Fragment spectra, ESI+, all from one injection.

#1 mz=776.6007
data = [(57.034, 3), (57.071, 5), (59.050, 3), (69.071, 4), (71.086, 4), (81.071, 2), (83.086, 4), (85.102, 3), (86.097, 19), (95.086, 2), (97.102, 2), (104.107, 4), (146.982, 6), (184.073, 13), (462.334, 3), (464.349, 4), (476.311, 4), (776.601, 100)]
By mass alone: 104.107 C5H14NO+, 97.102 C7H13+, 95.086 C7H11+, 86.097 C5H12N+, 85.102 C6H13+, 83.086 C6H11+, 81.071 C6H9+, 71.086 C5H11+, 69.071 C5H9+. Commonly read as 104.107 (choline), though other structures fit. No confident formula. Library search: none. Elutes at 67.2 min.

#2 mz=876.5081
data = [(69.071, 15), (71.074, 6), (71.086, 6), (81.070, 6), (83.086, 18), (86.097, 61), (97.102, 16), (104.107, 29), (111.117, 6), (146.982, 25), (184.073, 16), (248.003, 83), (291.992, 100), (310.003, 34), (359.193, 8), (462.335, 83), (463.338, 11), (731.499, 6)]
By mass alone: 111.117 C8H15+, 104.107 C5H14NO+, 97.102 C7H13+, 86.097 C5H12N+, 83.086 C6H11+, 81.070 C6H9+, 71.086 C5H11+. Commonly read as 104.107 (choline), though other structures fit. No confident formula. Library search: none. Elutes at 67.2 min.

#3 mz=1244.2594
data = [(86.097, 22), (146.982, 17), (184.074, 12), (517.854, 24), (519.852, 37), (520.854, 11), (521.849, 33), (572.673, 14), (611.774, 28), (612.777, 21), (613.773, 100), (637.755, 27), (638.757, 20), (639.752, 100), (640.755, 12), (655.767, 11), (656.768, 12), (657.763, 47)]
By mass alone: 86.097 C5H12N+. No confident formula. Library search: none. Elutes at 67.4 min.

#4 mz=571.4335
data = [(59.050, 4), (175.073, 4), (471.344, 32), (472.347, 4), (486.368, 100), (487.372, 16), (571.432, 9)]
Formula candidates: C34H60NaO5+ (score 0.13, explains 65%). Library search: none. Elutes at 67.5 min.

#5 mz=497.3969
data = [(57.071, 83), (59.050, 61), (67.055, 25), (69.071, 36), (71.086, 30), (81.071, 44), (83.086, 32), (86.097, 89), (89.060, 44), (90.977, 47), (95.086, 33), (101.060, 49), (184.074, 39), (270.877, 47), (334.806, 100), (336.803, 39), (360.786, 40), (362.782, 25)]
By mass alone: 101.060 C5H9O2+, 95.086 C7H11+, 89.060 C4H9O2+, 86.097 C5H12N+, 83.086 C6H11+, 81.071 C6H9+, 71.086 C5H11+, 69.071 C5H9+, 67.055 C5H7+. Commonly read as 89.060 (polyethylene glycol unit), though other structures fit. No confident formula. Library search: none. Elutes at 67.9 min.

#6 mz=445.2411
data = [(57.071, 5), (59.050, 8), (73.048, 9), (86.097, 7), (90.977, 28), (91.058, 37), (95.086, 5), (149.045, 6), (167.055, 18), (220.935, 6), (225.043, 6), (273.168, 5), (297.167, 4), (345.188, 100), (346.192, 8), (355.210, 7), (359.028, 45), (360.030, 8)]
By mass alone: 149.045 C5H9O5+, 95.086 C7H11+, 86.097 C5H12N+, 57.071 C4H9+. No confident formula. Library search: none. Elutes at 67.9 min.

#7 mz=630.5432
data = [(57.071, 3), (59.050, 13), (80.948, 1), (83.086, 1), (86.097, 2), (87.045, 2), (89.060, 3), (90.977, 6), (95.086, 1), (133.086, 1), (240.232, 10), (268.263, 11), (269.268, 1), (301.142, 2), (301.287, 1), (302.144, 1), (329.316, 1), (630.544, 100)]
By mass alone: 133.086 C6H13O3+, 95.086 C7H11+, 89.060 C4H9O2+, 87.045 C4H7O2+, 86.097 C5H12N+, 83.086 C6H11+, 57.071 C4H9+. Commonly read as 89.060 (polyethylene glycol unit), though other structures fit. No confident formula. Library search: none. Elutes at 68.1 min.

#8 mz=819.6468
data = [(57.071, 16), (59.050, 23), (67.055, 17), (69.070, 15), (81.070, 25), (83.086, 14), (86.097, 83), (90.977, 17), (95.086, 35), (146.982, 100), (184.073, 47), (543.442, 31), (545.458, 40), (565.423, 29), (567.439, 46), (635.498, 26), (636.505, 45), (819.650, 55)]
By mass alone: 95.086 C7H11+, 86.097 C5H12N+, 83.086 C6H11+, 81.070 C6H9+, 69.070 C5H9+, 67.055 C5H7+, 57.071 C4H9+. No confident formula. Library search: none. Elutes at 68.1 min.

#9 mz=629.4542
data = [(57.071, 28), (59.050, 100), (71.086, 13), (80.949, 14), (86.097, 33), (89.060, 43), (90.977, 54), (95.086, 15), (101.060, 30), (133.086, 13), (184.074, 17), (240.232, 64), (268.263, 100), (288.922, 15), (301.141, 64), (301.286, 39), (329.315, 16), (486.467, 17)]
By mass alone: 101.060 C5H9O2+, 95.086 C7H11+, 89.060 C4H9O2+, 86.097 C5H12N+, 71.086 C5H11+, 57.071 C4H9+. Commonly read as 89.060 (polyethylene glycol unit), though other structures fit. No confident formula. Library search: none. Elutes at 68.1 min.

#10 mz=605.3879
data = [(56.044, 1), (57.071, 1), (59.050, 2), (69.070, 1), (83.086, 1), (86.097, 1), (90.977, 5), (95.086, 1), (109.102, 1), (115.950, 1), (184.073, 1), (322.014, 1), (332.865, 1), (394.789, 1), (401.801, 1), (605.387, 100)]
By mass alone: 109.102 C8H13+, 95.086 C7H11+, 86.097 C5H12N+, 83.086 C6H11+, 69.070 C5H9+, 59.050 C3H7O+, 57.071 C4H9+. No confident formula. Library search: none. Elutes at 68.2 min.

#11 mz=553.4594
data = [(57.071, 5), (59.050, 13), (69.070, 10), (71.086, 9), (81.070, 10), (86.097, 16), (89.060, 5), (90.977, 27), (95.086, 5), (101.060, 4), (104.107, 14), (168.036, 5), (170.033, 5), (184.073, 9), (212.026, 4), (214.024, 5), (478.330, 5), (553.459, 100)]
By mass alone: 104.107 C5H14NO+, 101.060 C5H9O2+, 95.086 C7H11+, 89.060 C4H9O2+, 86.097 C5H12N+, 81.070 C6H9+, 71.086 C5H11+, 69.070 C5H9+, 59.050 C3H7O+, 57.071 C4H9+. Commonly read as 104.107 (choline), 89.060 (polyethylene glycol unit), though other structures fit. No confident formula. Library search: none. Elutes at 68.2 min.

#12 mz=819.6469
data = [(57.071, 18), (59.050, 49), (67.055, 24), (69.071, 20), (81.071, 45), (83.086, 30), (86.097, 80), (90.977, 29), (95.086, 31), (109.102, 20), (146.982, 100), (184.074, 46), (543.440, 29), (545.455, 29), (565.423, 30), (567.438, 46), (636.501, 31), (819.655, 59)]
By mass alone: 109.102 C8H13+, 95.086 C7H11+, 86.097 C5H12N+, 83.086 C6H11+, 81.071 C6H9+, 69.071 C5H9+, 57.071 C4H9+. No confident formula. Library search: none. Elutes at 68.5 min.

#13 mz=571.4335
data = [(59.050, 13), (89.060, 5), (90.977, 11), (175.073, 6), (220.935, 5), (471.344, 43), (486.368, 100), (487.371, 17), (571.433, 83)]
By mass alone: 89.060 C4H9O2+, 59.050 C3H7O+. No confident formula. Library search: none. Elutes at 68.6 min.

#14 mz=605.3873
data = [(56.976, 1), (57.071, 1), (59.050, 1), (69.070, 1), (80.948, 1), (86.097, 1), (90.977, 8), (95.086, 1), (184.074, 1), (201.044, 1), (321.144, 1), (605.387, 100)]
By mass alone: 95.086 C7H11+, 86.097 C5H12N+, 69.070 C5H9+, 59.050 C3H7O+, 57.071 C4H9+. No confident formula. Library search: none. Elutes at 69.0 min.

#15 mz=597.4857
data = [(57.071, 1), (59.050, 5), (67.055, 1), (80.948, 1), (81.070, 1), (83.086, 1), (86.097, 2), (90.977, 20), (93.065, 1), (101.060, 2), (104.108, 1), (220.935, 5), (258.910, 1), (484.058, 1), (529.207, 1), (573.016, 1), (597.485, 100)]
By mass alone: 104.108 C5H14NO+, 101.060 C5H9O2+, 86.097 C5H12N+, 81.070 C6H9+. No confident formula. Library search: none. Elutes at 69.0 min.

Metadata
Organism: Bathymodiolus azoricus
Instrument: Q Exactive
Preparation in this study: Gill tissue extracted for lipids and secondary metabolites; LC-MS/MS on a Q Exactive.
This injection: material: gill tissue
Dataset: Bathymodiolus comp
Keywords: metabolomics
